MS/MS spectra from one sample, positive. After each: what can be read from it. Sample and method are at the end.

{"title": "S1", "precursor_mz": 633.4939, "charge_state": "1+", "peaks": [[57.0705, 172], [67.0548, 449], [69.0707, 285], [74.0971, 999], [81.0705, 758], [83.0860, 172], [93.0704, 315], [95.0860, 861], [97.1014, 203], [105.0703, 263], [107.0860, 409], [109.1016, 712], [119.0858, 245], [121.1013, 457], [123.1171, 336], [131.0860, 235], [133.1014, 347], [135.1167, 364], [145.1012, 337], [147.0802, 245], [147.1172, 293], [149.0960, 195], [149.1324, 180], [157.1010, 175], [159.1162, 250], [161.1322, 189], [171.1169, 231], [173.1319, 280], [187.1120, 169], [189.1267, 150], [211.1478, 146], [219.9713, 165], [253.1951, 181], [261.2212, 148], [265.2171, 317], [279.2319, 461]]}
Fragments with one fitting formula: 171.1169 C13H15+, 161.1322 C12H17+, 157.1010 C12H13+, 149.1324 C11H17+, 149.0960 C10H13O+, 147.0802 C10H11O+, 131.0860 C10H11+, 119.0858 C9H11+, 109.1016 C8H13+, 107.0860 C8H11+, 105.0703 C8H9+, 97.1014 C7H13+, 95.0860 C7H11+, 93.0704 C7H9+, 83.0860 C6H11+, 67.0548 C5H7+. Eluted at 8.1 min.

{"title": "S2", "precursor_mz": 445.3161, "charge_state": "1+", "peaks": [[55.0550, 276, "C4H7+"], [57.0341, 347, "C3H5O+"], [57.0706, 440, "C4H9+"], [67.0548, 481, "C5H7+"], [69.0705, 730, "C5H9+"], [71.0862, 327, "C5H11+"], [73.0473, 142], [74.0970, 242], [79.0548, 142, "C6H7+"], [81.0704, 883, "C6H9+"], [83.0861, 679, "C6H11+"], [85.1017, 210, "C6H13+"], [91.0583, 159], [93.0703, 299, "C7H9+"], [95.0860, 999, "C7H11+"], [97.0653, 170, "C6H9O+"], [97.1016, 523, "C7H13+"], [107.0858, 325, "C8H11+"], [109.1015, 511, "C8H13+"], [111.0806, 155, "C7H11O+"], [111.1172, 147, "C8H15+"], [121.1014, 459], [123.1172, 232], [125.0963, 171, "C8H13O+"], [135.1166, 403], [137.1320, 142, "C10H17+"], [139.1118, 125, "C9H15O+"], [149.1324, 290, "C11H17+"], [153.1276, 152, "C10H17O+"], [163.1480, 160, "C12H19+"], [233.2260, 182, "C17H29+"], [251.2365, 190, "C17H31O+"], [279.2327, 129, "C18H31O2+"], [315.2529, 398, "C18H35O4+"], [353.2679, 172], [371.2794, 200, "C21H39O5+ (C3H6O2 lost)"]]}
Ion formula probably C24H45O7+. Eluted at 8.2 min.

{"title": "S3", "precursor_mz": 171.1492, "charge_state": "1+", "peaks": [[55.0549, 109, "C4H7+"], [56.0502, 52, "C3H6N+"], [57.0342, 999, "C3H5O+"], [57.0705, 52, "C4H9+"], [72.0450, 661, "C3H6NO+ (C6H13N lost)"], [83.0861, 178, "C6H11+ (C3H8N2O lost)"], [86.0603, 65, "C4H8NO+ (C5H11N lost)"], [87.0443, 57], [88.9529, 54], [89.0714, 781, "C3H9N2O+ (C6H10 lost)"], [89.9401, 66], [90.9039, 105], [100.0396, 53], [100.1123, 94, "C6H14N+ (C3H5NO lost)"], [105.0548, 113], [117.0700, 59], [118.0651, 75], [122.0198, 150], [128.0710, 56], [130.9665, 74], [131.0855, 258], [131.9300, 145], [132.0660, 120], [132.0808, 241], [143.0853, 194], [145.0882, 61], [145.1011, 80], [146.0811, 498], [148.0176, 61], [148.9782, 153], [149.9403, 243], [150.0140, 231], [156.0651, 49], [156.0929, 110], [159.1042, 65], [171.1492, 660, "precursor"]]}
Likely formula C9H18N2O ([M+H]+, ion C9H19N2O+). Eluted at 8.2 min.

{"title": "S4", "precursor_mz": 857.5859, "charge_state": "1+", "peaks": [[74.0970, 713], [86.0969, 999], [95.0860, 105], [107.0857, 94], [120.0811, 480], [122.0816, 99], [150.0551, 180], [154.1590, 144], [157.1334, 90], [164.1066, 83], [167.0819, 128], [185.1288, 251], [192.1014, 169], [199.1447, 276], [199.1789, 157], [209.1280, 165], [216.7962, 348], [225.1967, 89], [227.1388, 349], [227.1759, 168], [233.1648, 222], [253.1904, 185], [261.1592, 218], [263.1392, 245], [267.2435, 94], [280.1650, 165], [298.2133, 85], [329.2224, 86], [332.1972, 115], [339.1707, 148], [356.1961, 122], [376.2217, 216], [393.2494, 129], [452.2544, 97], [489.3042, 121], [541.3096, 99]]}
Fragments with one fitting formula: 167.0819 C8H11N2O2+, 157.1334 C8H17N2O+, 154.1590 C10H20N+, 122.0816 C4H12NO3+, 120.0811 C8H10N+, 107.0857 C8H11+, 95.0860 C7H11+, 86.0969 C5H12N+. Often a marker: 120.0811 (phenylalanine immonium), 86.0969 (leucine or isoleucine immonium); isomers are possible. Eluted at 8.2 min.

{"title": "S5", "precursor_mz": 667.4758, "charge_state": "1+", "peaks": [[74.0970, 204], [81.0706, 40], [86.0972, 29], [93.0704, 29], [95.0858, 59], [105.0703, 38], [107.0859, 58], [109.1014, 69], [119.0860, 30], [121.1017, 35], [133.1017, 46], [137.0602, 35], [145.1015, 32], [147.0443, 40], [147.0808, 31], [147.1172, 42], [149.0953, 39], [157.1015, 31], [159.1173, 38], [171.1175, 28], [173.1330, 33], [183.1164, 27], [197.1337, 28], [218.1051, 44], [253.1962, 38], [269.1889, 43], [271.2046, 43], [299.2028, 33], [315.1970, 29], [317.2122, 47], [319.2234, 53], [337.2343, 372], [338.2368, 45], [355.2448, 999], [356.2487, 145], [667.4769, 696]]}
Fragments with one fitting formula: 109.1014 C8H13+, 107.0859 C8H11+, 95.0858 C7H11+. Eluted at 8.2 min.

{"title": "S6", "precursor_mz": 707.4136, "charge_state": "1+", "peaks": [[57.0705, 107, "C4H9+"], [74.0970, 812], [81.0704, 84, "C6H9+"], [93.0701, 72, "C7H9+"], [95.0862, 131, "C7H11+"], [105.0702, 58, "C8H9+"], [107.0859, 99, "C8H11+"], [109.1014, 113, "C8H13+"], [119.0858, 80, "C9H11+"], [121.1016, 84], [131.0855, 55, "C10H11+"], [133.1016, 106], [135.1171, 57], [145.1010, 56], [147.0809, 62, "C10H11O+"], [147.1164, 54], [149.0960, 75, "C10H13O+"], [159.1168, 67], [173.1321, 54, "C13H17+"], [281.1003, 54, "C12H18NaO6+"], [303.3181, 54], [343.2255, 73, "C20H32NaO3+"], [355.1875, 166, "C20H28NaO4+"], [357.2047, 229, "C20H30NaO4+"], [359.2209, 92], [371.1846, 64], [373.1987, 461, "C20H30NaO5+"], [374.2041, 106], [375.2150, 252, "C20H32NaO5+"], [389.1946, 166, "C20H30NaO6+"], [391.2090, 144, "C20H32NaO6+"], [649.3746, 80], [651.3902, 82, "C39H55O8+ (CH5NaO lost)"], [689.4022, 105, "C40H58NaO8+ (H2O lost)"], [691.4183, 68], [707.4120, 999, "precursor"]]}
Likely formula C40H60O9 ([M+Na]+, ion C40H60NaO9+). Eluted at 8.2 min.

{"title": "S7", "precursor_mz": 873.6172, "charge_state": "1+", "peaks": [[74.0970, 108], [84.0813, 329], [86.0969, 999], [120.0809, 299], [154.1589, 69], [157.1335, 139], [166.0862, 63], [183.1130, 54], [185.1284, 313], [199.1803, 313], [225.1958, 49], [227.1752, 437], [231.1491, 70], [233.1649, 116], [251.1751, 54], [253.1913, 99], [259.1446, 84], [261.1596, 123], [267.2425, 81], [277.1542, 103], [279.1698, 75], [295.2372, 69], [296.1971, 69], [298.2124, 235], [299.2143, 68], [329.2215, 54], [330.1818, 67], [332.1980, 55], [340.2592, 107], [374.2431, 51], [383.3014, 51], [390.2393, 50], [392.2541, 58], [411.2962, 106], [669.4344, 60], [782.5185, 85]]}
Fragments with one fitting formula: 157.1335 C8H17N2O+, 154.1589 C10H20N+, 120.0809 C8H10N+, 86.0969 C5H12N+, 84.0813 C5H10N+. Often a marker: 120.0809 (phenylalanine immonium), 86.0969 (leucine or isoleucine immonium), 84.0813 (lysine or pipecolate immonium); isomers are possible. Eluted at 8.2 min.

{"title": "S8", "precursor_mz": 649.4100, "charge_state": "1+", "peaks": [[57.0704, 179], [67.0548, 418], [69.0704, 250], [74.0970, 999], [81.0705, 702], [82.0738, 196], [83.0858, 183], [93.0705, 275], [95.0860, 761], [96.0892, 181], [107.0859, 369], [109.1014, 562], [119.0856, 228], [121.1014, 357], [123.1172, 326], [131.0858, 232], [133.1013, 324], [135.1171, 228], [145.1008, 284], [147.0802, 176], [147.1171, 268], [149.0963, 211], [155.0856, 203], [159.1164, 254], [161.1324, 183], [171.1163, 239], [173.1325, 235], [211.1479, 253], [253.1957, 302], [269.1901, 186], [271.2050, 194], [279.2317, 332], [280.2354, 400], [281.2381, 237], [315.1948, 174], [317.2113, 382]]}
Fragments with one fitting formula: 173.1325 C13H17+, 161.1324 C12H17+, 155.0856 C12H11+, 149.0963 C10H13O+, 147.0802 C10H11O+, 131.0858 C10H11+, 119.0856 C9H11+, 109.1014 C8H13+, 107.0859 C8H11+, 95.0860 C7H11+, 83.0858 C6H11+, 69.0704 C5H9+. Eluted at 8.2 min.

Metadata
Source given for the study: environmental samples
Acquired on: Q Exactive HF
Preparation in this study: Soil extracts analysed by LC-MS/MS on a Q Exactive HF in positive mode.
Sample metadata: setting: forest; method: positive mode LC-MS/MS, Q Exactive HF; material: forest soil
Study: Tuebingen Forest Soil Meta-Metabolome
Tags: Soil, Meta-Metabolome
Accession: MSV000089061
